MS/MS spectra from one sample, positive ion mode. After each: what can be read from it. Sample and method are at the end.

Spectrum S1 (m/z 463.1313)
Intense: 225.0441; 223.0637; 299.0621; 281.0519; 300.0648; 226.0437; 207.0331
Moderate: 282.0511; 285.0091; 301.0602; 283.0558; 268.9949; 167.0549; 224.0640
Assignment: No formula scored well. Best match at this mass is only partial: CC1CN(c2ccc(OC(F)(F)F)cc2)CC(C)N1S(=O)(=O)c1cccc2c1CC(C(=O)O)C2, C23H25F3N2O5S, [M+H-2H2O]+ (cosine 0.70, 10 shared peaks). tR 466 s.

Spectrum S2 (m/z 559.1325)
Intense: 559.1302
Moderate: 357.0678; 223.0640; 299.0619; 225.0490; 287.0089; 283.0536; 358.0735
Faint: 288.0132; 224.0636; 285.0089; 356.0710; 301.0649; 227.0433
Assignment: Reads as siloxane background ion. A better scan would help confirm this. tR 507 s.

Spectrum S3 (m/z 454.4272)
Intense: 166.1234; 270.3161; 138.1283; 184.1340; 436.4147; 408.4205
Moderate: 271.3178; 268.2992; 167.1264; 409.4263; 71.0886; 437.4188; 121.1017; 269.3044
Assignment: [M+H]+ of C28H55NO3; a weak lead is 10-(octadecylamino)-10-oxodecanoic acid, CCCCCCCCCCCCCCCCCCNC(=O)CCCCCCCCC(=O)O or something close to it. Class: Fatty Acyls. tR 549 s.
Peaks: 121.1017: C9H13+; 138.1283: C9H16N+; 166.1234: C10H16NO+; 184.1340: C10H18NO2+; 268.2992: C18H38N+; 270.3161: C18H40N+; 408.4205: C27H54NO+ loss of CH2O2; 436.4147: C28H54NO2+ loss of H2O
Ranked candidates for C28H55NO3 [M+H]+: 10-(octadecylamino)-10-oxodecanoic acid, CCCCCCCCCCCCCCCCCCNC(=O)CCCCCCCCC(=O)O 0.69; something else 0.31

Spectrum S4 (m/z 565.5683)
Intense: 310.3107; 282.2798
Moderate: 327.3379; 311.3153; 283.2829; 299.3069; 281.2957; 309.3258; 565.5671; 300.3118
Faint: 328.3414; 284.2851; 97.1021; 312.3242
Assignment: Likely N-[2-(hexadecanoylamino)ethyl]octadecanamide, CCCCCCCCCCCCCCCCCC(=O)NCCNC(=O)CCCCCCCCCCCCCCC or a close isomer (C36H72N2O2, [M+H]+). Class: Fatty Acyls. tR 579 s.
Peaks: 281.2957: C18H37N2+; 282.2798: C18H36NO+; 299.3069: C18H39N2O+; 309.3258: C20H41N2+; 310.3107: C20H40NO+; 327.3379: C20H43N2O+; 565.5671: C36H73N2O2+ (precursor)
Ranked candidates for C36H72N2O2 [M+H]+: N-[2-(hexadecanoylamino)ethyl]octadecanamide, CCCCCCCCCCCCCCCCCC(=O)NCCNC(=O)CCCCCCCCCCCCCCC 0.73; something else 0.27

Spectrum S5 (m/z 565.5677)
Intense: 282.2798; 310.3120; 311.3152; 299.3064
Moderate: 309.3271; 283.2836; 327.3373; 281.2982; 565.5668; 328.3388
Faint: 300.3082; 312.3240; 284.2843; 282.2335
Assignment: Likely N-[2-(hexadecanoylamino)ethyl]octadecanamide, CCCCCCCCCCCCCCCCCC(=O)NCCNC(=O)CCCCCCCCCCCCCCC or a close isomer (C36H72N2O2, [M+H]+). Class: Fatty Acyls. tR 580 s.
Peaks: 282.2798: C18H36NO+; 299.3064: C18H39N2O+; 309.3271: C20H41N2+; 310.3120: C20H40NO+; 327.3373: C20H43N2O+; 565.5668: C36H73N2O2+ (precursor)
Ranked candidates for C36H72N2O2 [M+H]+: N-[2-(hexadecanoylamino)ethyl]octadecanamide, CCCCCCCCCCCCCCCCCC(=O)NCCNC(=O)CCCCCCCCCCCCCCC 0.73; something else 0.27

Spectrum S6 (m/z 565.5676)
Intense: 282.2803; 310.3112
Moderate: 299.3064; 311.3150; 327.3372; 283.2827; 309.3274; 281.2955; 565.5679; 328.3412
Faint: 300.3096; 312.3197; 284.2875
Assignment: Likely N-[2-(hexadecanoylamino)ethyl]octadecanamide, CCCCCCCCCCCCCCCCCC(=O)NCCNC(=O)CCCCCCCCCCCCCCC or a close isomer (C36H72N2O2, [M+H]+). Class: Fatty Acyls. tR 584 s.
Peaks: 281.2955: C18H37N2+; 282.2803: C18H36NO+; 299.3064: C18H39N2O+; 309.3274: C20H41N2+; 310.3112: C20H40NO+; 327.3372: C20H43N2O+; 565.5679: C36H73N2O2+ (precursor)
Ranked candidates for C36H72N2O2 [M+H]+: N-[2-(hexadecanoylamino)ethyl]octadecanamide, CCCCCCCCCCCCCCCCCC(=O)NCCNC(=O)CCCCCCCCCCCCCCC 0.73; something else 0.27

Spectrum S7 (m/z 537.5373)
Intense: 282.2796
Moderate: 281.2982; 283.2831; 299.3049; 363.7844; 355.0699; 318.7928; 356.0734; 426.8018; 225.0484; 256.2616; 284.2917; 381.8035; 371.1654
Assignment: [M+H]+ of C34H68N2O2; a weak lead is N-[2-(hexadecanoylamino)ethyl]hexadecanamide, CCCCCCCCCCCCCCCC(=O)NCCNC(=O)CCCCCCCCCCCCCCC or something close to it. tR 598 s.
Peaks: 282.2796: C18H36NO+
Ranked candidates for C34H68N2O2 [M+H]+: N-[2-(hexadecanoylamino)ethyl]hexadecanamide, CCCCCCCCCCCCCCCC(=O)NCCNC(=O)CCCCCCCCCCCCCCC 0.63; something else 0.37

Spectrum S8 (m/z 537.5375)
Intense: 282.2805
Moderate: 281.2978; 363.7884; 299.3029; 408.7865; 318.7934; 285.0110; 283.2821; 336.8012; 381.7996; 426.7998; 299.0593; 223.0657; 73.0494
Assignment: [M+H]+ of C34H68N2O2; a weak lead is N-[2-(hexadecanoylamino)ethyl]hexadecanamide, CCCCCCCCCCCCCCCC(=O)NCCNC(=O)CCCCCCCCCCCCCCC or something close to it. tR 617 s.

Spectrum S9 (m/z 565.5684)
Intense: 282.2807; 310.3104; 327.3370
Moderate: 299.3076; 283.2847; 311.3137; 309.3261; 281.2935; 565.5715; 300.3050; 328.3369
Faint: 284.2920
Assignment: Likely N-[2-(hexadecanoylamino)ethyl]octadecanamide, CCCCCCCCCCCCCCCCCC(=O)NCCNC(=O)CCCCCCCCCCCCCCC or a close isomer (C36H72N2O2, [M+H]+). Class: Fatty Acyls. tR 618 s.
Peaks: 282.2807: C18H36NO+; 299.3076: C18H39N2O+; 309.3261: C20H41N2+; 310.3104: C20H40NO+; 327.3370: C20H43N2O+; 565.5715: C36H73N2O2+ (precursor)
Ranked candidates for C36H72N2O2 [M+H]+: N-[2-(hexadecanoylamino)ethyl]octadecanamide, CCCCCCCCCCCCCCCCCC(=O)NCCNC(=O)CCCCCCCCCCCCCCC 0.73; something else 0.27

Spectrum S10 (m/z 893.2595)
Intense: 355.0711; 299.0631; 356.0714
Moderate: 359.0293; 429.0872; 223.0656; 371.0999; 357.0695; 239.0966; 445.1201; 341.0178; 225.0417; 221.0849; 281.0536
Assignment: Reads as siloxane background ion. tR 625 s.

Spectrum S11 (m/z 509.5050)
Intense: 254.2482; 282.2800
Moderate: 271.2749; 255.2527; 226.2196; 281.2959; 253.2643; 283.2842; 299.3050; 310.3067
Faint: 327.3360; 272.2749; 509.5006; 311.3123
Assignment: [M+H]+ of C32H64N2O2; a weak lead is N-[2-(tetradecanoylamino)ethyl]hexadecanamide, CCCCCCCCCCCCCCCC(=O)NCCNC(=O)CCCCCCCCCCCCC or something close to it. Class: Fatty Acyls. tR 636 s.
Peaks: 253.2643: C16H33N2+; 254.2482: C16H32NO+; 271.2749: C16H35N2O+; 281.2959: C18H37N2+; 282.2800: C18H36NO+; 299.3050: C18H39N2O+; 509.5006: C32H65N2O2+ (precursor)
Ranked candidates for C32H64N2O2 [M+H]+: N-[2-(tetradecanoylamino)ethyl]hexadecanamide, CCCCCCCCCCCCCCCC(=O)NCCNC(=O)CCCCCCCCCCCCC 0.50; something else 0.50

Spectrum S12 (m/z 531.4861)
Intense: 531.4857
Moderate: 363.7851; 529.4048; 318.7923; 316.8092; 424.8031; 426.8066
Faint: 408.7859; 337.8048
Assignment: Ion formula C32H64N2NaO2+; adduct and structure open. Another ion of the same compound would help confirm this. tR 638 s.

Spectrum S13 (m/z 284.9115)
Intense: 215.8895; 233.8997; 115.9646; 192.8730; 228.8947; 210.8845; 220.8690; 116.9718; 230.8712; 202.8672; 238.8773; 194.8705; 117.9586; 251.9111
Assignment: Reads as inorganic or metal-containing ion. tR 676 s.

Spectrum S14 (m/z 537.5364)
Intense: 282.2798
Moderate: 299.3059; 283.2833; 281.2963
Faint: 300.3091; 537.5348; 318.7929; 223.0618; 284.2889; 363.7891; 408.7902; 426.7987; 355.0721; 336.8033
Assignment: [M+H]+ of C34H68N2O2; a weak lead is N-[2-(hexadecanoylamino)ethyl]hexadecanamide, CCCCCCCCCCCCCCCC(=O)NCCNC(=O)CCCCCCCCCCCCCCC or something close to it. Class: Fatty Acyls. tR 684 s.
Peaks: 281.2963: C18H37N2+; 282.2798: C18H36NO+; 299.3059: C18H39N2O+; 537.5348: C34H69N2O2+ (precursor)
Ranked candidates for C34H68N2O2 [M+H]+: N-[2-(hexadecanoylamino)ethyl]hexadecanamide, CCCCCCCCCCCCCCCC(=O)NCCNC(=O)CCCCCCCCCCCCCCC 0.65; something else 0.35

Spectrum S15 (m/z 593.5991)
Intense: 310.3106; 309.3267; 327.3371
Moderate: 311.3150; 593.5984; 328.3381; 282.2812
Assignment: Likely CCCCCCCCCCCCCCCCCC(=O)NCCNC(=O)CCCCCCCCCCCCCCCCC or a close isomer (C38H76N2O2, [M+H]+). tR 705 s.
Peaks: 282.2812: C18H36NO+; 309.3267: C20H41N2+; 310.3106: C20H40NO+; 327.3371: C20H43N2O+; 593.5984: C38H77N2O2+ (precursor)
Ranked candidates for C38H76N2O2 [M+H]+: CCCCCCCCCCCCCCCCCC(=O)NCCNC(=O)CCCCCCCCCCCCCCCCC 0.75; something else 0.25

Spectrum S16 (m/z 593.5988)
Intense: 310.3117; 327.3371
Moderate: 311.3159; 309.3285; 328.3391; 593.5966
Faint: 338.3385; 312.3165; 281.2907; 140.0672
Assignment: Likely CCCCCCCCCCCCCCCCCC(=O)NCCNC(=O)CCCCCCCCCCCCCCCCC or a close isomer (C38H76N2O2, [M+H]+). Class: Fatty Acyls. tR 710 s.
Peaks: 309.3285: C20H41N2+; 310.3117: C20H40NO+; 327.3371: C20H43N2O+; 593.5966: C38H77N2O2+ (precursor)
Ranked candidates for C38H76N2O2 [M+H]+: CCCCCCCCCCCCCCCCCC(=O)NCCNC(=O)CCCCCCCCCCCCCCCCC 0.75; something else 0.25

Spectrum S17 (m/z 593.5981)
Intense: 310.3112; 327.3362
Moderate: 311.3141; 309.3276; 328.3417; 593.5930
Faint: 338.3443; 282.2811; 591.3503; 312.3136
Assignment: Likely CCCCCCCCCCCCCCCCCC(=O)NCCNC(=O)CCCCCCCCCCCCCCCCC or a close isomer (C38H76N2O2, [M+H]+). Class: Fatty Acyls. tR 712 s.
Peaks: 309.3276: C20H41N2+; 310.3112: C20H40NO+; 327.3362: C20H43N2O+; 593.5930: C38H77N2O2+ (precursor)
Ranked candidates for C38H76N2O2 [M+H]+: CCCCCCCCCCCCCCCCCC(=O)NCCNC(=O)CCCCCCCCCCCCCCCCC 0.75; something else 0.25

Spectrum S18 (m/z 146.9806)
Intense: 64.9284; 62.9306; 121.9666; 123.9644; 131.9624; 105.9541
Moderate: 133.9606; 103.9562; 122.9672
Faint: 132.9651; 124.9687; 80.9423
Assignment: Reads as inorganic or metal-containing ion. tR 720 s.

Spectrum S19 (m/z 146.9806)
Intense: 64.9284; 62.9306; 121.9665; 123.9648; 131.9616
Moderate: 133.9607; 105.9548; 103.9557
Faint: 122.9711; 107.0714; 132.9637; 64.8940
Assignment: Reads as inorganic or metal-containing ion. tR 721 s.

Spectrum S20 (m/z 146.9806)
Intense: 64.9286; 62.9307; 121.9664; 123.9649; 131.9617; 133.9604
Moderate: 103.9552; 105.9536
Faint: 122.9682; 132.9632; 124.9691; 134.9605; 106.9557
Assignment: Reads as inorganic or metal-containing ion. tR 726 s.

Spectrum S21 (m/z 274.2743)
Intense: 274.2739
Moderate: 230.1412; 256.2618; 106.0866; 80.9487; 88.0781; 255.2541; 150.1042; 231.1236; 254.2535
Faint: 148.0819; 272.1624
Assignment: Ion formula probably C16H36NO2+. tR 727 s.

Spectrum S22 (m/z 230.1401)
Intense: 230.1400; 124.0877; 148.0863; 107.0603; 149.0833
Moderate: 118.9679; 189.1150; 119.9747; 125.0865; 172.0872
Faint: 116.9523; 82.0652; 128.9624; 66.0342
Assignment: Ion formula probably C12H16N5+. A better scan would help confirm this. tR 733 s.
Peaks: 66.0342: C4H4N+; 82.0652: C5H8N+; 107.0603: C6H7N2+; 124.0877: C6H10N3+; 148.0863: C8H10N3+ loss of C4H6N2; 149.0833: C7H9N4+ loss of C5H7N; 172.0872: C10H10N3+ loss of C2H6N2; 230.1400: C12H16N5+ (precursor)

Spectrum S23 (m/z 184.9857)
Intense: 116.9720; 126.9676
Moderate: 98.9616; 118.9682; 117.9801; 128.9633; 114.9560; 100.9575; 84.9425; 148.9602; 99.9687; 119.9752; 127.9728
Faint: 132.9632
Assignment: Reads as inorganic or metal-containing ion. tR 734 s.

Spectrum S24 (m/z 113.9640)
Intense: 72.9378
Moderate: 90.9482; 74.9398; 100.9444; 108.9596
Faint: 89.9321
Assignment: Reads as inorganic or metal-containing ion. tR 738 s.

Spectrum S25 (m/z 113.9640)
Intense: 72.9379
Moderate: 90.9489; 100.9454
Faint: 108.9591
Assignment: Reads as inorganic or metal-containing ion. tR 740 s.

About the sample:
Organism: Acinonyx jubatus
Mass spectrometer: maXis
Preparation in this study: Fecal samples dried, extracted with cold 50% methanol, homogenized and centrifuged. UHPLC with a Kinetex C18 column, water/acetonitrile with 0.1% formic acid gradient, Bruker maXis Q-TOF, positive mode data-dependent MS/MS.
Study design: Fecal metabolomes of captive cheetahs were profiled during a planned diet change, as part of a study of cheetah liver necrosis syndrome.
Run details: treatment: diet transition phase 3; extract: 50% methanol; material: feces; method: C18 UHPLC, maXis Q-TOF, positive mode
Dataset: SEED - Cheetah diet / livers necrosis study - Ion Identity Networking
Keywords: cheetah, liver, diet, food, fecal
Accession: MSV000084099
